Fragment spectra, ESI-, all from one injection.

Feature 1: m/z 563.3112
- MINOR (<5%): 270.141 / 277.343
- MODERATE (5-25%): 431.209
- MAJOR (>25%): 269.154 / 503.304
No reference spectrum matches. Tentative formulas, best first: C33H43N2O6- (score 0.15, explains 85%). The spectrum may be mixed. Retention time: 4603 s. Collision energy 35.

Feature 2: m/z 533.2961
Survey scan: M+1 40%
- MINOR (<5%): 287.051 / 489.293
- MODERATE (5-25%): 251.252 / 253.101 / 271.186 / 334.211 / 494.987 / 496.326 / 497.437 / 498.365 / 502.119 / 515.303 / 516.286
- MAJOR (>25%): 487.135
Tentative composition C26H45O11-. Another ion of the same compound would help confirm this. Much of the strong signal is not assigned to this ion. Retention time: 4667 s. Collision energy 35.

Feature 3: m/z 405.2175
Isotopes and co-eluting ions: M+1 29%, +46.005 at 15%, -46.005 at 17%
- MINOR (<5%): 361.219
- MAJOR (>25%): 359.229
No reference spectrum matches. Tentative formulas, best first: C17H33N4O5S- (score 0.13, explains 73%). Retention time: 4680 s. Collision energy 35.

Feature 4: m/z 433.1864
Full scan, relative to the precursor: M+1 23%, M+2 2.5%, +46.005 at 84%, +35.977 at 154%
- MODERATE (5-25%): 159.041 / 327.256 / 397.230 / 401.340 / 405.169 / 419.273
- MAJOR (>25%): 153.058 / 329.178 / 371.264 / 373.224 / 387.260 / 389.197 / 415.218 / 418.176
Tentative composition C23H29O8-. Much of the strong signal is not assigned to this ion. Retention time: 4695 s. Collision energy 35.

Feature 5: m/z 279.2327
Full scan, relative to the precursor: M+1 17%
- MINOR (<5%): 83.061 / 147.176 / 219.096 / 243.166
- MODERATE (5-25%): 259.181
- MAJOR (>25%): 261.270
Tentative composition C18H31O2-. Much of the strong signal is not assigned to this ion. Retention time: 4711 s. Collision energy 35.

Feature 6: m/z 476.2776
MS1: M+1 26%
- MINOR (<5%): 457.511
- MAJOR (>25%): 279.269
Probably LPE 18:2, C23H44NO7P, as [M-H]-. This scan alone may not settle the call. Retention time: 4711 s. Collision energy 35.
Peaks:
- 279.269 C19H35O-

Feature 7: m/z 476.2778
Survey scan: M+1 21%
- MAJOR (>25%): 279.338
Tentative composition C23H43NO7P-. This scan alone may not settle the call. Much of the strong signal is not assigned to this ion. Retention time: 4713 s. Collision energy 35.

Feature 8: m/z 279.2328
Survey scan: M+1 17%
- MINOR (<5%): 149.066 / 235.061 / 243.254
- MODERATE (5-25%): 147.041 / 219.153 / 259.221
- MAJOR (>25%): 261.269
Tentative composition C18H31O2-. Much of the strong signal is not assigned to this ion. Retention time: 4716 s. Collision energy 35.

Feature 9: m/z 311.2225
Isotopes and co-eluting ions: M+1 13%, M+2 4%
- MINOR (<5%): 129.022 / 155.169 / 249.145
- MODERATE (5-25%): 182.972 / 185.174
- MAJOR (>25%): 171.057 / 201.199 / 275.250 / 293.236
Tentative composition C18H31O4-. Much of the strong signal is not assigned to this ion. Retention time: 4720 s. Collision energy 35.

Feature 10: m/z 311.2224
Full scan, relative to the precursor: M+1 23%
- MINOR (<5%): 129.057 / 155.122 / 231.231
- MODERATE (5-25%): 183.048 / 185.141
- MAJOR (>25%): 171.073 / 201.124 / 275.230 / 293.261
Tentative composition C18H31O4-. This scan alone may not settle the call. Much of the strong signal is not assigned to this ion. Retention time: 4723 s. Collision energy 35.

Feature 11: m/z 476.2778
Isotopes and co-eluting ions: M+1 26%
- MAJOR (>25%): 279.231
Tentative composition C23H43NO7P-. This scan alone may not settle the call. Retention time: 4798 s. Collision energy 35.

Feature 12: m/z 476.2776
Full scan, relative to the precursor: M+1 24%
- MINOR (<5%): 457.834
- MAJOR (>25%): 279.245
Probably LPE 18:2, C23H44NO7P, as [M-H]-. This scan alone may not settle the call. Retention time: 4801 s. Collision energy 35.

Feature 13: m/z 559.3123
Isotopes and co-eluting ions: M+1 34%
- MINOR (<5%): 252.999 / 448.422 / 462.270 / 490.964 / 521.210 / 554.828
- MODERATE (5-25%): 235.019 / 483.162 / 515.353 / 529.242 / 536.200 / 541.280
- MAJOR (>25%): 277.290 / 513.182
Tentative composition C28H47O11-. Much of the strong signal is not assigned to this ion. Retention time: 4855 s. Collision energy 35.

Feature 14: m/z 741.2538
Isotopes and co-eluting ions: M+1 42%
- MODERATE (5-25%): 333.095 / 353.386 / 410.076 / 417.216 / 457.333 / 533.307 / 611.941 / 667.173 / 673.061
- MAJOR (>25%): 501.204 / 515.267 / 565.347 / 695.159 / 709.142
Tentatively CN(CCCn1nnc2cc(CNCC(O)c3ccc(O)c4[nH]c(=O)ccc34)ccc21)C1CCC(OC(=O)C(O)(c2cccs2)c2cccs2)CC1 (C38H42N6O6S2, [M-H]-). This scan alone may not settle the call. Retention time: 4869 s. Collision energy 35.
Candidates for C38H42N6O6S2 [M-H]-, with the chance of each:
- CN(CCCn1nnc2cc(CNCC(O)c3ccc(O)c4[nH]c(=O)ccc34)ccc21)C1CCC(OC(=O)C(O)(c2cccs2)c2cccs2)CC1, p=68%
- none of these, p=32%
Peaks:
- 515.267 C30H35N4O4-

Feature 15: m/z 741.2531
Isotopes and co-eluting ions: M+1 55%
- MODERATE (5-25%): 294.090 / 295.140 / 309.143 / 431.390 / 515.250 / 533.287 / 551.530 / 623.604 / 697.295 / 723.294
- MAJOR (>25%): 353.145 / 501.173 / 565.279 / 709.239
Tentatively CN(CCCn1nnc2cc(CNCC(O)c3ccc(O)c4[nH]c(=O)ccc34)ccc21)C1CCC(OC(=O)C(O)(c2cccs2)c2cccs2)CC1 (C38H42N6O6S2, [M-H]-). This scan alone may not settle the call. Retention time: 4872 s. Collision energy 35.
Candidates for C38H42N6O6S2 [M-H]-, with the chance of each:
- CN(CCCn1nnc2cc(CNCC(O)c3ccc(O)c4[nH]c(=O)ccc34)ccc21)C1CCC(OC(=O)C(O)(c2cccs2)c2cccs2)CC1, p=68%
- none of these, p=32%

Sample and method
Listed for the study as a whole: Petroselinum crispum, blank sample
Mass spectrometer: LTQ-FT (Thermo Fisher Scientific)
Run details: cultivar: Paramount; treatment: cultivation shelf grown, 15N labeled; tissue: root; organism: Petroselinum crispum
Title: LC-MS analysis of parsley
